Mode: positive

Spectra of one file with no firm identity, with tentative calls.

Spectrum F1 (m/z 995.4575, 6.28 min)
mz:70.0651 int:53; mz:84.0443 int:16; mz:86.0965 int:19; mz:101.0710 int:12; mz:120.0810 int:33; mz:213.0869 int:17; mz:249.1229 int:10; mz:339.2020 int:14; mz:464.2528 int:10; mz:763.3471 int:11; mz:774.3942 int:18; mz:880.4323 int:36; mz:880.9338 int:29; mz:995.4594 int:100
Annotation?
Small ions: 120.0810 C8H10N+, 101.0710 C4H9N2O+, 86.0965 C5H12N+, 84.0443 C4H6NO+, 70.0651 C4H8N+.

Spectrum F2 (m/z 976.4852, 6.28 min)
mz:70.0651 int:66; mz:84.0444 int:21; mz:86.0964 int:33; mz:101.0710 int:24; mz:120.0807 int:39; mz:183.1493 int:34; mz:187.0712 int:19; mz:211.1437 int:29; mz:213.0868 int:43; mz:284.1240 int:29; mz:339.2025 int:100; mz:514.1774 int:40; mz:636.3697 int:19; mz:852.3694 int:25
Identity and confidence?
Small ions: 120.0807 C8H10N+, 101.0710 C4H9N2O+, 86.0964 C5H12N+, 84.0444 C4H6NO+, 70.0651 C4H8N+.

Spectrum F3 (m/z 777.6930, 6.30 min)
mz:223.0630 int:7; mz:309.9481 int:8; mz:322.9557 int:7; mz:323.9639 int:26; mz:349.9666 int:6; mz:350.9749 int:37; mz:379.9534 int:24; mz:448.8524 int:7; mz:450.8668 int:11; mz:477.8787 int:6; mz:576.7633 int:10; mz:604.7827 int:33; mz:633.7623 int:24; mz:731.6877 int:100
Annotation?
Composition C47H94NaO6+; not identified further. Much of the strong signal is not assigned to this ion.

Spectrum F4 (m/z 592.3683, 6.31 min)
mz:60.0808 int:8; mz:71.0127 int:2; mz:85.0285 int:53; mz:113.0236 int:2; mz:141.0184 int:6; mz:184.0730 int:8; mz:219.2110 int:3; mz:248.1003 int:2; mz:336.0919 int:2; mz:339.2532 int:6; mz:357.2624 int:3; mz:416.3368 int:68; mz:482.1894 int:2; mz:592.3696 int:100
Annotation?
Neutral losses: C6H8O6 to 416.3368. Candidate ion formulas, none certain: C29H54NO11+ (81% of fragment height). If C29H54NO11+: fragment formulas: 416.3368 C23H46NO5+, 339.2532 C20H35O4+, 219.2110 C16H27+, 141.0184 C6H5O4+, 85.0285 C4H5O2+.

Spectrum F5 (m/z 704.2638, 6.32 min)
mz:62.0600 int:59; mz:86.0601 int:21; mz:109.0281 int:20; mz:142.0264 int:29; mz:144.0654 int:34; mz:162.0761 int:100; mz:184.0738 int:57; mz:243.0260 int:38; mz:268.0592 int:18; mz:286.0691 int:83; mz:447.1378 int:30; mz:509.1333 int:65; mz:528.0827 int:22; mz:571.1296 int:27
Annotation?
Small ions: 162.0761 C6H12NO4+, 144.0654 C6H10NO3+, 109.0281 C6H5O2+, 86.0601 C4H8NO+, 62.0600 C2H8NO+.

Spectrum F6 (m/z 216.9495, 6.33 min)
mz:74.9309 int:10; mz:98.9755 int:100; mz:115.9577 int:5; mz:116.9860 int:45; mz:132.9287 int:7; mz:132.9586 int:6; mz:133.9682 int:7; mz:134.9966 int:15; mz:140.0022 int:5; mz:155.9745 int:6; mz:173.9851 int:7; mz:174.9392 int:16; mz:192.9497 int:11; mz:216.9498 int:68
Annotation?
Likely inorganic or metal-containing ion. (p = 0.80)

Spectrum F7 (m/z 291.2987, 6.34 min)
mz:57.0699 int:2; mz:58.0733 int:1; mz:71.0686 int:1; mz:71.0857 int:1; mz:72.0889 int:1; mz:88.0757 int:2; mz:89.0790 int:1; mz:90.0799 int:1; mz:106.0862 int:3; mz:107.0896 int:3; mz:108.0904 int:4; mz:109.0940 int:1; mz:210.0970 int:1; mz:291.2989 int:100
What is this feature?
Small ions: 106.0862 C4H12NO2+, 88.0757 C4H10NO+, 71.0857 C5H11+, 57.0699 C4H9+.

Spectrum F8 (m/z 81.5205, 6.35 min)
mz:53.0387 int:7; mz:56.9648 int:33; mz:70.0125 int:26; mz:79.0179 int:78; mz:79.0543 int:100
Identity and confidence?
Not annotated.

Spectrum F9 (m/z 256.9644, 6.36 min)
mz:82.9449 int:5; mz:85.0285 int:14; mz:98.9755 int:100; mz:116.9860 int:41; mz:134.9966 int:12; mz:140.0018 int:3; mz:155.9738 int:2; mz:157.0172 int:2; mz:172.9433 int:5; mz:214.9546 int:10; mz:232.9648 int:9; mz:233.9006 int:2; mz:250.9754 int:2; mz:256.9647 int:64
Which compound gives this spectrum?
Likely inorganic or metal-containing ion. (p = 0.80)

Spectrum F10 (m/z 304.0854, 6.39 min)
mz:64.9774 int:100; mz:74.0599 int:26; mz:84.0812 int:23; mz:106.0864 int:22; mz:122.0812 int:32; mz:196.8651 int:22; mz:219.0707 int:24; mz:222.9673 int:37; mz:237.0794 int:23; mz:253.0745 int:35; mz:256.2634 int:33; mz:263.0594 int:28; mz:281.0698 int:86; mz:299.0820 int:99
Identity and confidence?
Small ions: 122.0812 C4H12NO3+, 106.0864 C4H12NO2+, 84.0812 C5H10N+, 74.0599 C3H8NO+.

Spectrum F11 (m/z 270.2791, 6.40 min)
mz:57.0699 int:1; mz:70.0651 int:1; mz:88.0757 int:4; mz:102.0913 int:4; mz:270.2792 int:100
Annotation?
Ion C17H36NO+, likely [M+H]+ of C17H35NO; structure open. (p = 0.89).
Fragment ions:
- 57.0699 C4H9+
- 70.0651 C4H8N+
- 88.0757 C4H10NO+
- 102.0913 C5H12NO+
- 270.2792 C17H36NO+ precursor
Possible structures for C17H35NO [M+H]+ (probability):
- 0.16 Capsi-amide, CC(=O)NCCCCCCCCCCCCC(C)C
- 0.04 4-(10-methyldodecyl)morpholine, CCC(C)CCCCCCCCCN1CCOCC1
- 0.03 N-pentadecylacetamide, CCCCCCCCCCCCCCCNC(C)=O
- 0.77 none of these

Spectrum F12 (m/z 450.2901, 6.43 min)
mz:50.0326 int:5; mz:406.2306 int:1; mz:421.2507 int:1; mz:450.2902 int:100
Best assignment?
Ion formula probably C31H36N3+.

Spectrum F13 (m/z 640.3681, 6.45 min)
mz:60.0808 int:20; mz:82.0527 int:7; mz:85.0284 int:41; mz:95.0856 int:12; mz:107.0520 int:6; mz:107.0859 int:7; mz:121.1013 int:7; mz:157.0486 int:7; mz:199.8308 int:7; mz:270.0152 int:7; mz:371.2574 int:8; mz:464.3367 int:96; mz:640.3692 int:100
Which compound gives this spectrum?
Neutral losses: C6H8O6 to 464.3367. Small ions: 121.1013 C9H13+, 107.0859 C8H11+, 95.0856 C7H11+, 85.0284 C4H5O2+, 60.0808 C3H10N+.

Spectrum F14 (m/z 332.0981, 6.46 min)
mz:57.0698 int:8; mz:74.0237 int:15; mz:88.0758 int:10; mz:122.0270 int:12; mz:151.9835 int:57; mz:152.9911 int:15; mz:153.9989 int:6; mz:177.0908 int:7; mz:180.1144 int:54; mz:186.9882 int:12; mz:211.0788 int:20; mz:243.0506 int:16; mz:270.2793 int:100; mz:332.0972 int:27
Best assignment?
Small ions: 88.0758 C4H10NO+, 74.0237 C2H4NO2+, 57.0698 C4H9+.

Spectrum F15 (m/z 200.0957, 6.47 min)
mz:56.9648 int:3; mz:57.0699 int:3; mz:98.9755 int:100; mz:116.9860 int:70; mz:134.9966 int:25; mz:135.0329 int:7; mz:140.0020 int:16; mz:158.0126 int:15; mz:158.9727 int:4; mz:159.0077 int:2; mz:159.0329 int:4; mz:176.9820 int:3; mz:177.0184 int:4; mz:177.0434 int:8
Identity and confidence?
Probably not a sample metabolite as such: calcium adduct ion, CaC8H18NO2+. (p = 0.71)
